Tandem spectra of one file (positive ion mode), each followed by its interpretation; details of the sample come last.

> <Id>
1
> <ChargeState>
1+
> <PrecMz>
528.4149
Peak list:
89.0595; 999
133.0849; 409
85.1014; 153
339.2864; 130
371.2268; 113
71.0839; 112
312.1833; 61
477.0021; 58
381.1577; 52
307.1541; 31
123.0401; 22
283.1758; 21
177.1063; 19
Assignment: [M+NH4]+ of C26H54O9; a weak lead is CCCCCCCCCCOCCOCCOCCOCCOCCOCCOCCOCCO or something close to it. Class: Organooxygen compounds. Elutes at 310 s.
Possible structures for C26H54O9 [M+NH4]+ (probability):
- CCCCCCCCCCOCCOCCOCCOCCOCCOCCOCCOCCO, p=0.67
- not listed, p=0.33
Peak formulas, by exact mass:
- m/z 371.2268 C16H35O9+
- m/z 133.0849 C6H13O3+
- m/z 89.0595 C4H9O2+
- m/z 85.1014 C6H13+

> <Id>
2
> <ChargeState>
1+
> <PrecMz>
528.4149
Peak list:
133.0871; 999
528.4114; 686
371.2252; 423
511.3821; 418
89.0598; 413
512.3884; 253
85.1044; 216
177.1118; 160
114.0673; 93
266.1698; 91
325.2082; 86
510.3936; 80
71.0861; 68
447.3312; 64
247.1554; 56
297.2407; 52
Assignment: Ion formula C26H58NO9+; adduct and structure open. Elutes at 311 s.

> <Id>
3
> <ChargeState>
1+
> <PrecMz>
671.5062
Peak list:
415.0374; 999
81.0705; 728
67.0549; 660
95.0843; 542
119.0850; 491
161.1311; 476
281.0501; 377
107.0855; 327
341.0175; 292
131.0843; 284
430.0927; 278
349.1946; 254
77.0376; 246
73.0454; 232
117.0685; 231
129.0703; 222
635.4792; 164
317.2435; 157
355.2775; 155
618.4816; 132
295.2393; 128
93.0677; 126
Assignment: Precursor loses 2 H2O to 635.4792. Fragments with one fitting formula: 129.0703 C10H9+, 119.0850 C9H11+, 107.0855 C8H11+, 81.0705 C6H9+, 67.0549 C5H7+. Elutes at 313 s.

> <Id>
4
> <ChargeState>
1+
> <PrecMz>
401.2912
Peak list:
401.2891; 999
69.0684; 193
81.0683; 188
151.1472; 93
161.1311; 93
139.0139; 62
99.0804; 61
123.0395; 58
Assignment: Ion formula probably C20H42NaO6+. Another ion of the same compound would help confirm this. Elutes at 316 s.

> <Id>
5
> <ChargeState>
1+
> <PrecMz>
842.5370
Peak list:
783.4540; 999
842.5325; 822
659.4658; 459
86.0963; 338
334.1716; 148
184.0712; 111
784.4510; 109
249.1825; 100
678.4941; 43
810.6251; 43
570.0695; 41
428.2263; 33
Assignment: Probably PC 38:7;O, C46H78NO9P, as [M+Na]+. Elutes at 317 s.
Peak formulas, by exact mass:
- m/z 842.5325 precursor
- m/z 784.4510 C42H68NNaO9P+
- m/z 783.4540 C43H69NaO9P+
- m/z 249.1825 C14H26NaO2+
- m/z 86.0963 C5H12N+

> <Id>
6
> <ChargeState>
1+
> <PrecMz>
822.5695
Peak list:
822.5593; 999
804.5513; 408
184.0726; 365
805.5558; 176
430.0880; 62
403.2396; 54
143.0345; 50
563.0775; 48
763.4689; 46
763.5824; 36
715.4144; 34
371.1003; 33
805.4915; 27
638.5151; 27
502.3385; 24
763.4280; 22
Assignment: Probably PC 38:6;O, C46H80NO9P, as [M+H]+. Elutes at 318 s.
Peak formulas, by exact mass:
- m/z 822.5593 precursor
- m/z 804.5513 C46H79NO8P+
- m/z 184.0726 C5H15NO4P+
- m/z 143.0345 C6H7O4+

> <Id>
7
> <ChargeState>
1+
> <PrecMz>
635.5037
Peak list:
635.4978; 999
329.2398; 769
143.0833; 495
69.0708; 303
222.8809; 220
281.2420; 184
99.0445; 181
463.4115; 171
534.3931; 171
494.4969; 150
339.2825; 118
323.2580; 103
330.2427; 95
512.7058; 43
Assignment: Fragments with one fitting formula: 99.0445 C5H7O2+, 69.0708 C5H9+. Elutes at 320 s.

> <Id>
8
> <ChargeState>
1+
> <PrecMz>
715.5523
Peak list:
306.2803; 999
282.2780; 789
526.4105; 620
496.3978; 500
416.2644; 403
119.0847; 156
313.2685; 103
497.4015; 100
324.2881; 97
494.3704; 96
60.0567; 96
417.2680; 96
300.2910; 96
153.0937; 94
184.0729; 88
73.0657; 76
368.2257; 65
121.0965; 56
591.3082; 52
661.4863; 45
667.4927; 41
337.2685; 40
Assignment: Fragments with one fitting formula: 121.0965 C4H13N2O2+, 119.0847 C9H11+, 73.0657 C4H9O+. Elutes at 324 s.

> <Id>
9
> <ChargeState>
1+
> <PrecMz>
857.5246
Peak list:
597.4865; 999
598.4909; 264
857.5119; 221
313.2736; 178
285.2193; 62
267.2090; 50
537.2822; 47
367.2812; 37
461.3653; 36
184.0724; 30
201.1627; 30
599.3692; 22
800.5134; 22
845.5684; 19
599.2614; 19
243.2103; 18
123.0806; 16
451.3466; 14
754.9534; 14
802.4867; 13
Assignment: Tentatively the lipid PI 36:5 (C45H77O13P, [M+H]+). Elutes at 328 s.
Peak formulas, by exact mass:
- m/z 857.5119 precursor
- m/z 537.2822 C25H46O10P+
- m/z 313.2736 C19H37O3+
- m/z 285.2193 C20H29O+

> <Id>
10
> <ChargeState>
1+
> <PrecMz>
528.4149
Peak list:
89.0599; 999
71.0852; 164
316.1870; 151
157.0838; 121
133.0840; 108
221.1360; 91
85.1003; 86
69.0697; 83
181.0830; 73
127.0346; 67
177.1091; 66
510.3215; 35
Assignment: [M+NH4]+ of C26H54O9; a weak lead is CCCCCCCCCCOCCOCCOCCOCCOCCOCCOCCOCCO or something close to it. Class: Organooxygen compounds. A better scan would help confirm this. Elutes at 328 s.
Possible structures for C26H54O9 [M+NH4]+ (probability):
- CCCCCCCCCCOCCOCCOCCOCCOCCOCCOCCOCCO, p=0.55
- CC(C)CCCCCCCOCCOCCOCCOCCOCCOCCOCCOCCO, p=0.04
- not listed, p=0.41
Peak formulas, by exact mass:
- m/z 89.0599 C4H9O2+
- m/z 85.1003 C6H13+
- m/z 71.0852 C5H11+
- m/z 69.0697 C5H9+

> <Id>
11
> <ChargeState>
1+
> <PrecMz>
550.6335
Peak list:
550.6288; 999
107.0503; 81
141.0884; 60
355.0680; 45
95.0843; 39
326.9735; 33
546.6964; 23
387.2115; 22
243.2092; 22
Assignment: Ion formula probably C38H80N+. Elutes at 329 s.

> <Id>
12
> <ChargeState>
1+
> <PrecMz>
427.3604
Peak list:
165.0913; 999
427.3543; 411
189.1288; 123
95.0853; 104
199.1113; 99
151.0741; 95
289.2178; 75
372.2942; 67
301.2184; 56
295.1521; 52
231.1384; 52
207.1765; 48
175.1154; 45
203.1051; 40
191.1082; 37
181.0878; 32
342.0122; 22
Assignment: Ion formula probably C29H47O2+. Elutes at 331 s.
Peak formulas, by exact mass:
- m/z 427.3543 precursor
- m/z 289.2178 C19H29O2+
- m/z 231.1384 C15H19O2+
- m/z 203.1051 C13H15O2+
- m/z 199.1113 C14H15O+
- m/z 165.0913 C10H13O2+
- m/z 151.0741 C9H11O2+
- m/z 95.0853 C7H11+

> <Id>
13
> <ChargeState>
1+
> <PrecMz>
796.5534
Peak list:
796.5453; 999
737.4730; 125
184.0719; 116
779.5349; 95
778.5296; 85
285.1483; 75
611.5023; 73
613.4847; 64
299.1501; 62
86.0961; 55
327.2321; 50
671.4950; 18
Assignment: Ion formula probably C42H80NNaO9P+. Elutes at 332 s.
Peak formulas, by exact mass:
- m/z 796.5453 precursor
- m/z 778.5296 C42H78NNaO8P+
- m/z 737.4730 C39H71NaO9P+
- m/z 671.4950 C36H73NaO7P+
- m/z 327.2321 C22H31O2+
- m/z 299.1501 C15H23O6+
- m/z 285.1483 C18H21O3+
- m/z 86.0961 C5H12N+

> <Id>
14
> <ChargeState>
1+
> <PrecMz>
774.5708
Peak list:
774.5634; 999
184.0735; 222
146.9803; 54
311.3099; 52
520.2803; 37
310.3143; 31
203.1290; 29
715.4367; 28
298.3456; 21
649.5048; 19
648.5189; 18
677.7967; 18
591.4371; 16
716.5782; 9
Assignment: Likely formula C42H80NO9P ([M+H]+, ion C42H81NO9P+). Elutes at 333 s.
Peak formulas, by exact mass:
- m/z 774.5634 precursor
- m/z 648.5189 C39H70NO6+
- m/z 591.4371 C32H64O7P+
- m/z 520.2803 C25H45O9P+•
- m/z 298.3456 C20H44N+
- m/z 203.1290 C13H17NO+•
- m/z 184.0735 C5H15NO4P+
- m/z 146.9803 C3HNO6+•

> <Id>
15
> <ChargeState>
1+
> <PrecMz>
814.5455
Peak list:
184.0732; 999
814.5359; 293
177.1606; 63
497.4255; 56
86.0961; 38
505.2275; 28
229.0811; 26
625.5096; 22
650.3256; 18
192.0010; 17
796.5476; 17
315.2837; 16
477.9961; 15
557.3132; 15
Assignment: Ion formula probably C42H82KNO9P+. Another ion of the same compound would help confirm this. Elutes at 334 s.

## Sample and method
Acquired on: 6560 Q-TOF LC/MS
Study design: Untargeted LC-HRMS lipidomics platform applied to zebrafish liver tissue.
Sample: run type: pooled QC
Title: Lipidomics of zebrafish liver tissues
MassIVE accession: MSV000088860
